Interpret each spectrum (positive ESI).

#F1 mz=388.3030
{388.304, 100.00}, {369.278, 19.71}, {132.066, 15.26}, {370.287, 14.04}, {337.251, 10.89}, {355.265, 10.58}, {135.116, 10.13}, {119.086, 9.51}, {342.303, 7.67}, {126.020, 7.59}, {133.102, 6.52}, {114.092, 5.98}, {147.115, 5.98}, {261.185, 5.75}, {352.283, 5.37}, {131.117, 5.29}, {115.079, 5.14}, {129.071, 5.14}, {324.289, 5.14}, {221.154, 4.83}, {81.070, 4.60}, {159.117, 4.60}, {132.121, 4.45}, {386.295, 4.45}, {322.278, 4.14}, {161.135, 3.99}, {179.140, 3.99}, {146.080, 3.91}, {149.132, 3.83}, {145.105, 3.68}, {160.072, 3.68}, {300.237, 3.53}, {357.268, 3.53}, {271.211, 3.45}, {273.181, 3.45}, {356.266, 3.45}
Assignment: Precursor loses 2 H2O to 352.283. Low-mass fragments fit 159.117 C12H15+, 149.132 C11H17+, 133.102 C10H13+, 132.066 C5H10NO3+, 119.086 C9H11+. No formula scored well. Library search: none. Observed at 6.3 min.

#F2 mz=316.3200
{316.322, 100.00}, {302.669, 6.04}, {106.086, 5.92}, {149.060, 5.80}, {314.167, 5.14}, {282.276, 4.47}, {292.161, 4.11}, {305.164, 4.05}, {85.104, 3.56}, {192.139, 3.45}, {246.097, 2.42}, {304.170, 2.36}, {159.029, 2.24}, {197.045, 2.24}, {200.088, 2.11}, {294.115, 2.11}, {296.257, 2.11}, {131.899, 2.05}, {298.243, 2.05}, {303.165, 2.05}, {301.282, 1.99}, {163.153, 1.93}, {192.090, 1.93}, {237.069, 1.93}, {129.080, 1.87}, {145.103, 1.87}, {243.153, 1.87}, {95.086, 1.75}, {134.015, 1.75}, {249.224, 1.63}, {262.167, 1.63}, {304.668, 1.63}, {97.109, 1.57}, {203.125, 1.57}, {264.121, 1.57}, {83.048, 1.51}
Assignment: Ion formula C19H42NO2+; adduct and structure open. This scan alone may not settle the call. Observed at 6.3 min.

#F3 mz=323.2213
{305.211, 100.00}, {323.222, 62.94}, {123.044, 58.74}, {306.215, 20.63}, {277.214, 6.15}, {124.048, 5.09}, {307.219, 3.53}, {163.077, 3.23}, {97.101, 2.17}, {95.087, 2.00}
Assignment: Ion C19H31O4+, likely [M+H]+ of C19H30O4; structure open. This scan alone may not settle the call. Observed at 6.4 min.
Peak formulas, by exact mass: 123.044 = C7H7O2+ | 305.211 = C19H29O3+ (H2O lost) | 323.222 = C19H31O4+ precursor
Chance of each structure for C19H30O4 [M+H]+: 1-(3,5-dihydroxyphenyl)-12-hydroxytridecan-2-one, CC(O)CCCCCCCCCC(=O)Cc1cc(O)cc(O)c1, p=0.05 | O=C(O)CCCCCCCCCCCCc1ccc(O)c(O)c1 (in silico), p=0.03 | 7-(4-hexyl-3,5-dihydroxyphenyl)heptanoic acid, CCCCCCc1c(O)cc(CCCCCCC(=O)O)cc1O, p=0.03 | other, p=0.89

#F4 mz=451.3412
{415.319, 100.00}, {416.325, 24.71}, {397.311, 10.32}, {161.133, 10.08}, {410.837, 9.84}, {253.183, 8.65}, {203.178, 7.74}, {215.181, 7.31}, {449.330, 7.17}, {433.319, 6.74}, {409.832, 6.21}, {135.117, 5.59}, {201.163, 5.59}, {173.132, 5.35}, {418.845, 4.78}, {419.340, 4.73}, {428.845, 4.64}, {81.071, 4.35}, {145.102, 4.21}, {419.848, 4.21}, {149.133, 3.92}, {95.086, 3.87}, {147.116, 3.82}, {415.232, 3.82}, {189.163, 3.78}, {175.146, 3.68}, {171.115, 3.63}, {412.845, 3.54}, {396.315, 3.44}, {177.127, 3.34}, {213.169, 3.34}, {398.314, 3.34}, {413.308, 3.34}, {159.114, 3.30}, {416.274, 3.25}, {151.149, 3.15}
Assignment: Ion C27H47O5+, likely [M+H]+ of C27H46O5; structure open. Observed at 6.4 min.
Peak formulas, by exact mass: 135.117 = C10H15+ | 145.102 = C11H13+ | 161.133 = C12H17+ | 173.132 = C13H17+ | 201.163 = C15H21+ | 397.311 = C27H41O2+ (3 H2O lost) | 415.319 = C27H43O3+ (2 H2O lost)

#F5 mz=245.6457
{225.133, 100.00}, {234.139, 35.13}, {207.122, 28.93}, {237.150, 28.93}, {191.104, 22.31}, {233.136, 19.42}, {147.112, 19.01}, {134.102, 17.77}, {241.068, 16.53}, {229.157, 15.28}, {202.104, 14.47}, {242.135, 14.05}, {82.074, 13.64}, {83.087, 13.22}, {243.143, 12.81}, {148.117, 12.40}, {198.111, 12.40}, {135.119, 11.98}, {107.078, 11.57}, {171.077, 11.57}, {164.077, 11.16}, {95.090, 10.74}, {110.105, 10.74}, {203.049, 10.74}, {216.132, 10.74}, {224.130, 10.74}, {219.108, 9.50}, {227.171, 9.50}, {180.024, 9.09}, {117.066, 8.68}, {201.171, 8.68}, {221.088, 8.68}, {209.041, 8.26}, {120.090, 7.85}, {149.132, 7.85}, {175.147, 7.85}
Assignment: No formula scored well. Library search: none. Observed at 6.5 min.

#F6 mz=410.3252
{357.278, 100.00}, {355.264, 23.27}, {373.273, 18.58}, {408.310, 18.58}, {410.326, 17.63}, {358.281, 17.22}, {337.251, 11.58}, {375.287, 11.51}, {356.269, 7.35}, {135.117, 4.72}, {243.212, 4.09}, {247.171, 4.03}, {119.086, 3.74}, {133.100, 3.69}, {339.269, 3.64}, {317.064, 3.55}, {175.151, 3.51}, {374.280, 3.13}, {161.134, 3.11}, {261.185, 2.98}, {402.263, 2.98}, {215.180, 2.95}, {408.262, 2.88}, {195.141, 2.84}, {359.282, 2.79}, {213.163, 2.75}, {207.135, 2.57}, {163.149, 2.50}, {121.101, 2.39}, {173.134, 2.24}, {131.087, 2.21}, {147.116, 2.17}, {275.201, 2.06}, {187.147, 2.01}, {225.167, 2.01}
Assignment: Likely ChenoDeoxyCholic acid, CC(CCC(=O)O)C1CCC2C3C(O)CC4CC(O)CCC4(C)C3CCC12C or a close isomer (C24H40O4, [M+NH4]+). Observed at 6.5 min.

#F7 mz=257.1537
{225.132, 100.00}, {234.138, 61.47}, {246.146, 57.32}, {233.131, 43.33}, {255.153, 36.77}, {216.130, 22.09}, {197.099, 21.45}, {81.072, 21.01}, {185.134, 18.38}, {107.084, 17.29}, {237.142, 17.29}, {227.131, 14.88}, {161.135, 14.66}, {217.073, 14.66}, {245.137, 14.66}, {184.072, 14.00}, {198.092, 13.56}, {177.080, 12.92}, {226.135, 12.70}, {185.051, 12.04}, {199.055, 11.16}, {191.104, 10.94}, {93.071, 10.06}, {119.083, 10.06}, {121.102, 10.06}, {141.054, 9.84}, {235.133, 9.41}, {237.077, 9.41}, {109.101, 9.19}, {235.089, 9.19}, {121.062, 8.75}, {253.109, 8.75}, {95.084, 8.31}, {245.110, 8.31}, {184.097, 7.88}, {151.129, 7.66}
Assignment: Low-mass fragments fit 109.101 C8H13+. No formula scored well. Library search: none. Observed at 6.5 min.

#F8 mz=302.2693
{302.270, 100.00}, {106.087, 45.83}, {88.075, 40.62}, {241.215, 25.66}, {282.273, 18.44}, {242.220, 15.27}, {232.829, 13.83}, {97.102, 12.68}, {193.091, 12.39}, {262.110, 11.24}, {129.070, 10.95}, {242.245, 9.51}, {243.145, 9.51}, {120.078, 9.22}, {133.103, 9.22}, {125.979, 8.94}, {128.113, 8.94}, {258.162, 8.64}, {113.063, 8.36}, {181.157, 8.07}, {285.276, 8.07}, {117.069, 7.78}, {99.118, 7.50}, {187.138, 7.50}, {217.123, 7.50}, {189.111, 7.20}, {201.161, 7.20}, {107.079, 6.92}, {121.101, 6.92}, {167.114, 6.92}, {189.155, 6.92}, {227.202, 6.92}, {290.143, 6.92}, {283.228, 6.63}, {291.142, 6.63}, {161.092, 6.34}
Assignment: Ion formula probably C17H36NO3+. Observed at 6.5 min.

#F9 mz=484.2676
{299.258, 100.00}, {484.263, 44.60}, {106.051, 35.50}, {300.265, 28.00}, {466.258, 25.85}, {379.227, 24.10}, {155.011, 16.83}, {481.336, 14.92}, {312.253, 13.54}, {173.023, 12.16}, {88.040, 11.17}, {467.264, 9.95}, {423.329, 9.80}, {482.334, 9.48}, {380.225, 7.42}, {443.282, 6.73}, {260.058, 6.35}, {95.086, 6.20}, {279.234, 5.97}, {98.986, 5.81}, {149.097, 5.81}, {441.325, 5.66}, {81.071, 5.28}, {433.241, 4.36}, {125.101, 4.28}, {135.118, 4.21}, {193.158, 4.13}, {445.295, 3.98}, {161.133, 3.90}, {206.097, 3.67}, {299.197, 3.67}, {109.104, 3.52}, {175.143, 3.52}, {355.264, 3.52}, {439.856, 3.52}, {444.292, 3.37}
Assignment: A weak lead: LPS 15:0, C21H42NO9P, [M+H]+. This scan alone may not settle the call. Observed at 6.5 min.
Peak formulas, by exact mass: 81.071 = C6H9+ | 88.040 = C3H6NO2+ | 95.086 = C7H11+ | 106.051 = C3H8NO3+ | 149.097 = C10H13O+ | 155.011 = C3H8O5P+ | 193.158 = C13H21O+ | 299.258 = C18H35O3+ (C3H8NO6P lost) | 312.253 = C18H34NO3+ (C3H9O6P lost) | 484.263 = C21H43NO9P+ precursor

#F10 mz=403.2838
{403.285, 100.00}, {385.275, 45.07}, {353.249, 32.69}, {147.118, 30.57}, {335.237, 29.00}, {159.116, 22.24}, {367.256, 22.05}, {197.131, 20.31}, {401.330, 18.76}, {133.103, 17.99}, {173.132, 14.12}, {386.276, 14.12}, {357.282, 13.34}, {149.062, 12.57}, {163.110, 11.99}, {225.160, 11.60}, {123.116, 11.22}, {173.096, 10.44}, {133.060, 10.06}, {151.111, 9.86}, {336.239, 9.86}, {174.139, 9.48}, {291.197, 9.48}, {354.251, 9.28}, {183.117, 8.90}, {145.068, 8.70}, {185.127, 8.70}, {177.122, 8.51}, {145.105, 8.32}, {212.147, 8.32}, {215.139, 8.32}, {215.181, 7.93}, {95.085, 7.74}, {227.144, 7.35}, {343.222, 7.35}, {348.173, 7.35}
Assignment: Ion C25H39O4+, likely [M+H]+ of C25H38O4; structure open. Observed at 6.5 min.

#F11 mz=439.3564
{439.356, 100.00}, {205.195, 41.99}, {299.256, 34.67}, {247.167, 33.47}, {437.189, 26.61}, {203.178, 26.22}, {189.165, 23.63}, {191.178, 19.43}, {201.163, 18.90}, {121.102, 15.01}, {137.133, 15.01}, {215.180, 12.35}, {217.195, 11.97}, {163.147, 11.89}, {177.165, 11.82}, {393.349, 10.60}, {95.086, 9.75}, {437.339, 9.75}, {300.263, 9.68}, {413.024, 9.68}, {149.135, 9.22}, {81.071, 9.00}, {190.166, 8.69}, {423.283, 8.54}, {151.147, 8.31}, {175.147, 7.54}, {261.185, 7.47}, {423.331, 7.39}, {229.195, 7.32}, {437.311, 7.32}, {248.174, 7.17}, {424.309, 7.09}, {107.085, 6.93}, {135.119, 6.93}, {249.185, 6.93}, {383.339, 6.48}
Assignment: Ion formula C30H47O2+; adduct and structure open. This scan alone may not settle the call. Observed at 6.6 min.

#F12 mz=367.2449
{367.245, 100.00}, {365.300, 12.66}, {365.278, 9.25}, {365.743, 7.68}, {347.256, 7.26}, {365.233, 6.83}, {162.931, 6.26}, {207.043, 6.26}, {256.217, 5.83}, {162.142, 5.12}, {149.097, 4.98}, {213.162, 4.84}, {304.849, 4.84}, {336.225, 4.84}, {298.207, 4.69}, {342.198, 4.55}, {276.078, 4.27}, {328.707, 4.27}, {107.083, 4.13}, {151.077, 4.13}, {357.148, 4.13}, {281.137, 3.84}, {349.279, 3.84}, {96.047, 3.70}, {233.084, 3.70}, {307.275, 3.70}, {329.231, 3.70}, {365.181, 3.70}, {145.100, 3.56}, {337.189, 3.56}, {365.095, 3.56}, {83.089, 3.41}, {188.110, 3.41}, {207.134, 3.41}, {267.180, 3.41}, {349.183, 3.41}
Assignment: Ion formula probably C19H36NaO5+. Another ion of the same compound would help confirm this. Observed at 6.6 min.

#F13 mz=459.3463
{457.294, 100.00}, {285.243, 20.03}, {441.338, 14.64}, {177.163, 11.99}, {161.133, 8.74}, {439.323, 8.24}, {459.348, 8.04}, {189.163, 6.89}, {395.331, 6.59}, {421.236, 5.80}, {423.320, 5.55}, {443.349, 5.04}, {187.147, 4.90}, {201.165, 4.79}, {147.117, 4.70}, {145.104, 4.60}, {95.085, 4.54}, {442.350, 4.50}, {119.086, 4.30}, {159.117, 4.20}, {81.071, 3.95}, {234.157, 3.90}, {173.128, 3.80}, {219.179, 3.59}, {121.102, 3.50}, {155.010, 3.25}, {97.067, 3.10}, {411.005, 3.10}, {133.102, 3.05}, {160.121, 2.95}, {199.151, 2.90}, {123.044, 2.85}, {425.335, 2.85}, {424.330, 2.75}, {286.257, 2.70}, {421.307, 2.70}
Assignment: Ion C29H47O4+, likely [M+H]+ of C29H46O4; structure open. Some main peaks are unassigned, so the spectrum may be mixed. Observed at 6.6 min.

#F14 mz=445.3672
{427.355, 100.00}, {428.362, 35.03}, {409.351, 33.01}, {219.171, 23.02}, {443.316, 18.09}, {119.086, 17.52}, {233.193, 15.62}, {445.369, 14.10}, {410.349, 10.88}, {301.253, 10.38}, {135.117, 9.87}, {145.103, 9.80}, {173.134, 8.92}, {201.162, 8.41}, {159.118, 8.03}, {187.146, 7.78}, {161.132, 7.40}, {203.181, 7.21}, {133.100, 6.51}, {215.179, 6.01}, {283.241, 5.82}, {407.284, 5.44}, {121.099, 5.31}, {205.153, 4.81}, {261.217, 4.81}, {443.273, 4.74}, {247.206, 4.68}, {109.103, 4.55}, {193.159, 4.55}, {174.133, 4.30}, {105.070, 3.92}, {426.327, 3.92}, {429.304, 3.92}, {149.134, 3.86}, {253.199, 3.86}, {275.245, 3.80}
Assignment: Ion formula probably C29H49O3+. Another ion of the same compound would help confirm this. Observed at 6.6 min.

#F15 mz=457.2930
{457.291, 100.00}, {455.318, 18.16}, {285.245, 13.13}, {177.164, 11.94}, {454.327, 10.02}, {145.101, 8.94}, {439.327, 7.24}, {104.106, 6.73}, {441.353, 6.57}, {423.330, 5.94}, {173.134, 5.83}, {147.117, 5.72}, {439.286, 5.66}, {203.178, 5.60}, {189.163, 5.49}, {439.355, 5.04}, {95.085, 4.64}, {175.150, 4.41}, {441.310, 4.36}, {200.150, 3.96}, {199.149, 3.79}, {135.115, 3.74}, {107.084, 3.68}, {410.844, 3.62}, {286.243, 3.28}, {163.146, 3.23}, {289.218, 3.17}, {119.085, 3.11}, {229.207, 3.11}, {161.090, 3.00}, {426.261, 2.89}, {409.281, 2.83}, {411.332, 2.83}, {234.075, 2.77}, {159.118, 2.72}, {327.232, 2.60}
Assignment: Low-mass fragments fit 147.117 C11H15+, 145.101 C11H13+, 119.085 C9H11+, 95.085 C7H11+. No formula scored well. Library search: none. Observed at 6.6 min.

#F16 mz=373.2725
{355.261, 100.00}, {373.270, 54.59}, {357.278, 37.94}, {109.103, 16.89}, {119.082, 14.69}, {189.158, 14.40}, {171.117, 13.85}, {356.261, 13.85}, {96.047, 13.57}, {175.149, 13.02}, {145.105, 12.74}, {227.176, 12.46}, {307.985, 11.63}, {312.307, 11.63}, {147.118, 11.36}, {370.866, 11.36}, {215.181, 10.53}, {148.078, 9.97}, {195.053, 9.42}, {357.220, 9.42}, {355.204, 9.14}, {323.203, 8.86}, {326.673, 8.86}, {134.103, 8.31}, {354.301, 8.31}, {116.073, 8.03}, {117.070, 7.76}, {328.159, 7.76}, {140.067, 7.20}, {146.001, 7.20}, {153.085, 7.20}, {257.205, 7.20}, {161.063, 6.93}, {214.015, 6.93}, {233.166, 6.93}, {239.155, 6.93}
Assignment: Precursor loses H2O to 355.261. Low-mass fragments fit 117.070 C9H9+. No formula scored well. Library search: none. Observed at 6.7 min.

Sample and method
Sample origin: Mus musculus
MS platform: maXis
Preparation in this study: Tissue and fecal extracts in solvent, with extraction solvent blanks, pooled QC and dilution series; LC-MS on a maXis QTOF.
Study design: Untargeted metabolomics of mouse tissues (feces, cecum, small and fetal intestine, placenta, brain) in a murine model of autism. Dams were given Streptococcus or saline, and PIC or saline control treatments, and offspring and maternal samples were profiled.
Treatment: saline control
Material: cecum
Title: CalTech murine model autism study
Accession: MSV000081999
